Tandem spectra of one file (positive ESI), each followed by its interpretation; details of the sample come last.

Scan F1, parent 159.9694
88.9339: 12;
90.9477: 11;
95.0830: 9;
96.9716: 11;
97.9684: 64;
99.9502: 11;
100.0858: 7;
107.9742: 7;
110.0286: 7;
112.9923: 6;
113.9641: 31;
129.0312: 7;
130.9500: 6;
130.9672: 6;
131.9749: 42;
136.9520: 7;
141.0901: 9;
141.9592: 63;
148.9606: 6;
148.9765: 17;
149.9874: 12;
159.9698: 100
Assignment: Likely inorganic or metal-containing ion. Estimated probability 0.80. Retention time: 16 s.

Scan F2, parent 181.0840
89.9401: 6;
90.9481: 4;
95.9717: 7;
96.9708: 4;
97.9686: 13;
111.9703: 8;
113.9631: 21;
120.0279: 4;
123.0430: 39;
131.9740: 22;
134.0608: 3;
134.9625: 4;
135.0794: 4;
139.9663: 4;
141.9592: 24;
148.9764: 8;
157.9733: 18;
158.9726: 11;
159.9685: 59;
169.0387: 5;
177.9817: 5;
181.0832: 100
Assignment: Likely inorganic or metal-containing ion. This scan alone may not settle the call. Estimated probability 0.78. Retention time: 16 s.

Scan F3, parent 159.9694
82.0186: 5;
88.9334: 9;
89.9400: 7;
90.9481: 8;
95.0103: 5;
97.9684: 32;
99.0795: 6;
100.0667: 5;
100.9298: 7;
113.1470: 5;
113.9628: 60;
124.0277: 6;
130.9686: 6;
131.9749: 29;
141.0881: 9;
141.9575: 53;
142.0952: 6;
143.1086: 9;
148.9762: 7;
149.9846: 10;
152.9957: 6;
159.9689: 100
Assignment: Likely inorganic or metal-containing ion. Estimated probability 0.65. Retention time: 17 s.

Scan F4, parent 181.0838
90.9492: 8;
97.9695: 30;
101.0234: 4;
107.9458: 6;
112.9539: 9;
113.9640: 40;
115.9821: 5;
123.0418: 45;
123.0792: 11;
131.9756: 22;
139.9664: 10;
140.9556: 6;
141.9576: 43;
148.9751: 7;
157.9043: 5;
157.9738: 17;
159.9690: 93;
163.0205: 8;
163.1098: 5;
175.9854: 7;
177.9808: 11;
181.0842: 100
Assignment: Likely inorganic or metal-containing ion. Estimated probability 0.80. Retention time: 17 s.

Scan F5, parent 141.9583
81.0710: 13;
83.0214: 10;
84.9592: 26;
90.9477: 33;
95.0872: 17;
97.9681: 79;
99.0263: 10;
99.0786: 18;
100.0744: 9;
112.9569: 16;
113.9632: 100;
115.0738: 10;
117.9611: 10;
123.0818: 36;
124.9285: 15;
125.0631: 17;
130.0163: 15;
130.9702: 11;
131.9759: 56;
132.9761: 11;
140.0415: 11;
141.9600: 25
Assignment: Precursor loses CO to 113.9632, CO2 to 97.9681. Retention time: 18 s.

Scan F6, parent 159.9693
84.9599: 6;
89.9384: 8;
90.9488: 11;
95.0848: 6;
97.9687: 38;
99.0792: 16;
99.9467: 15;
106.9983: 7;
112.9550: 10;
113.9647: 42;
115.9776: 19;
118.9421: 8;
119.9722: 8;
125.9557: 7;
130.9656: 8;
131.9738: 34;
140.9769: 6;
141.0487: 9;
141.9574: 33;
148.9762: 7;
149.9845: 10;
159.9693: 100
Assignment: Likely inorganic or metal-containing ion. Estimated probability 0.65. Retention time: 19 s.

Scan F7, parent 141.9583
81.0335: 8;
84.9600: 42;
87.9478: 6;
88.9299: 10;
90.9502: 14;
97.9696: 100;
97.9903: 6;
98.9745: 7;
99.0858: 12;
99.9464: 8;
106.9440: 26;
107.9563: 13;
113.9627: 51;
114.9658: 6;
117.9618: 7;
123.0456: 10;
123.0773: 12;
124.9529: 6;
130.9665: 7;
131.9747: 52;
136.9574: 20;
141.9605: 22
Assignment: Likely inorganic or metal-containing ion. Estimated probability 0.80. Retention time: 19 s.

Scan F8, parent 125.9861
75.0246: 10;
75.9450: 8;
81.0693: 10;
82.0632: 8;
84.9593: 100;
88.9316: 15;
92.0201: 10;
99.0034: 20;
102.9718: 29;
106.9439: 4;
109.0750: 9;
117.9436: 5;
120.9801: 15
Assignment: Reads as calcium adduct ion (CaC3H4NO2+). Estimated probability 0.89. Retention time: 20 s.

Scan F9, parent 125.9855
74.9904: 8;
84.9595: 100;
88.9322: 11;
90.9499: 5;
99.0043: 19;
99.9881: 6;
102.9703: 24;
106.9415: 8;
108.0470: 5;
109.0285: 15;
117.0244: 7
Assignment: Likely inorganic or metal-containing ion. Estimated probability 0.80. Retention time: 21 s.

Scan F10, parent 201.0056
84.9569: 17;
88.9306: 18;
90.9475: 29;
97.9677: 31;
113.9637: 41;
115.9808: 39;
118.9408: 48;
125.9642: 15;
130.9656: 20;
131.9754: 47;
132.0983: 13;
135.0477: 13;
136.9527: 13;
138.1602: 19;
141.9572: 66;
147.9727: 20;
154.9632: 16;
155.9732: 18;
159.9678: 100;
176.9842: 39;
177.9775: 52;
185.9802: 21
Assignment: Likely inorganic or metal-containing ion. Estimated probability 0.65. Retention time: 22 s.

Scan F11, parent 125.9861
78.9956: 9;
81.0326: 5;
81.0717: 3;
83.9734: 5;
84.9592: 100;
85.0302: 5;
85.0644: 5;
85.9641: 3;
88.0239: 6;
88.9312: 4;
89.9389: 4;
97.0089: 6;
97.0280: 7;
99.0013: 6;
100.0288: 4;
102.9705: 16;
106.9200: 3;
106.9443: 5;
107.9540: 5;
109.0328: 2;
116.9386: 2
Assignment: Reads as calcium adduct ion (CaC3H4NO2+). This scan alone may not settle the call. Estimated probability 0.88. Retention time: 22 s.

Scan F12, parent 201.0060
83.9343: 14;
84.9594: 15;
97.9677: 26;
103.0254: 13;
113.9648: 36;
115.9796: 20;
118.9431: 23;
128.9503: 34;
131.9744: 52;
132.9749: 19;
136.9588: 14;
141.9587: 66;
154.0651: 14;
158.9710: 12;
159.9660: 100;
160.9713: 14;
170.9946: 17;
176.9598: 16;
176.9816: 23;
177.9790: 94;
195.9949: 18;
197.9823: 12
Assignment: Likely inorganic or metal-containing ion. Estimated probability 0.65. Retention time: 23 s.

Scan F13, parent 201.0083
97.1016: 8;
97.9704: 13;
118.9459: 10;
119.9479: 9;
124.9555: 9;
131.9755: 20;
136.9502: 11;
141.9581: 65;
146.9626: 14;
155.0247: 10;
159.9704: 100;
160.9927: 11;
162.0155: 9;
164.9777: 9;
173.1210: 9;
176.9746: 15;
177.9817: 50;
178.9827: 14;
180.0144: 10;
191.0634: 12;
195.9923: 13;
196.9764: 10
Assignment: Likely inorganic or metal-containing ion. Estimated probability 0.65. Retention time: 23 s.

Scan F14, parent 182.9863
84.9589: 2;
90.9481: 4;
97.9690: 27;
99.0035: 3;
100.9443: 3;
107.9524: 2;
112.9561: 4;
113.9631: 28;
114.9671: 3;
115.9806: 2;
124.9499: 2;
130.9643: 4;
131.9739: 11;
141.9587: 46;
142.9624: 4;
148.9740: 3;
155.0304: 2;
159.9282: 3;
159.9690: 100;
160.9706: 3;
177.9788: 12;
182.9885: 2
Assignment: Likely inorganic or metal-containing ion. Estimated probability 0.80. Retention time: 24 s.

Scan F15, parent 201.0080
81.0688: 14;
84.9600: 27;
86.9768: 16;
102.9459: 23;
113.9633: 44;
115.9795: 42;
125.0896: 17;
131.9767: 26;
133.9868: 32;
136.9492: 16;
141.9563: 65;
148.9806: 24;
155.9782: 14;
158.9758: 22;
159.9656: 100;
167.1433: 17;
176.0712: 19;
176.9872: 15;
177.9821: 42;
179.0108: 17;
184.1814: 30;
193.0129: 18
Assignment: Likely inorganic or metal-containing ion. Estimated probability 0.65. Retention time: 25 s.

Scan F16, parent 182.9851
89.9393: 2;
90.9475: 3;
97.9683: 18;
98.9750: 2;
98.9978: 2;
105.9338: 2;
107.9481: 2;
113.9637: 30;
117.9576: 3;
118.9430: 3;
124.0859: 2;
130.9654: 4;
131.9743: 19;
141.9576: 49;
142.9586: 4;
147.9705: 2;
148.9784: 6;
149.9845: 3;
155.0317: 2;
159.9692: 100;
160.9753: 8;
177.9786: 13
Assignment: Likely inorganic or metal-containing ion. Estimated probability 0.80. Retention time: 26 s.

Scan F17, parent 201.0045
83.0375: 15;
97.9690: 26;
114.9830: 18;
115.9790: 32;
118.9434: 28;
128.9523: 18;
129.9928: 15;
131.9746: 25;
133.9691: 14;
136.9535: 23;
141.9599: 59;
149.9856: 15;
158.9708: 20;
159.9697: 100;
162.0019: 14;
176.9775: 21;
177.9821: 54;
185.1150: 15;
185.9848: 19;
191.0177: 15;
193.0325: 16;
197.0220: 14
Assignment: Likely inorganic or metal-containing ion. Estimated probability 0.65. Retention time: 29 s.

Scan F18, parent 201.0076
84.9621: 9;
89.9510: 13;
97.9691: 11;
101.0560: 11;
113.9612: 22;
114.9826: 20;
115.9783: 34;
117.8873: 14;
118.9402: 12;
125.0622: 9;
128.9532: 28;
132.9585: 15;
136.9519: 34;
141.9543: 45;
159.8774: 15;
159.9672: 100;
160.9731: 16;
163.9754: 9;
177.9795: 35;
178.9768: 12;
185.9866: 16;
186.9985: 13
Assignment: Likely inorganic or metal-containing ion. Estimated probability 0.65. Retention time: 30 s.

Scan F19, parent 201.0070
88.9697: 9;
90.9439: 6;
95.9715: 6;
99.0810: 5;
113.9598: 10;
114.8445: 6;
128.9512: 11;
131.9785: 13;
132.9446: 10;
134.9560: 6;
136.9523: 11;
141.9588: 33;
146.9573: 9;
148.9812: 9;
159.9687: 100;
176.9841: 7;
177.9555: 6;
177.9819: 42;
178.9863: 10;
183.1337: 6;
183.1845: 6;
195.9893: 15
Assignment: Likely inorganic or metal-containing ion. Estimated probability 0.65. Retention time: 31 s.

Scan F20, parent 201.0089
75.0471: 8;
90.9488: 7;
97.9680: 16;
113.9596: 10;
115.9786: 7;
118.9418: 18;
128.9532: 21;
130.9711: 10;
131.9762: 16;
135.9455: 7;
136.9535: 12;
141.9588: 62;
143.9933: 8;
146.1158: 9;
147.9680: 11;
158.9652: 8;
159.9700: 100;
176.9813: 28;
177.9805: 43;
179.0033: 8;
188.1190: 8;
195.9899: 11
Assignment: Likely inorganic or metal-containing ion. Estimated probability 0.65. Retention time: 35 s.

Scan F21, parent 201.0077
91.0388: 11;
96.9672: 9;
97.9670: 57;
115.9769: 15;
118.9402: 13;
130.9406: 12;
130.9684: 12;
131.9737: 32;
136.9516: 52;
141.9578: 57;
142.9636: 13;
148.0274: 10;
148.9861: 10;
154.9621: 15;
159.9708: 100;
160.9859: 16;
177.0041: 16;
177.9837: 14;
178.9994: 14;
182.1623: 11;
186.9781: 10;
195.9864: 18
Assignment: Likely inorganic or metal-containing ion. Estimated probability 0.65. Retention time: 37 s.

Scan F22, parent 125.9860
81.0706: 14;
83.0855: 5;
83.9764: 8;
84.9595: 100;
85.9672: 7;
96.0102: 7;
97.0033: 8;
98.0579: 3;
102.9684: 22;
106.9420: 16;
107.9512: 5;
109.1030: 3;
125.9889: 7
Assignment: Reads as calcium adduct ion (CaC3H4NO2+). This scan alone may not settle the call. Estimated probability 0.88. Retention time: 40 s.

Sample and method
Instrument: maXis 4G
Run type: blank
Data set: Nobel twin study blood plasma
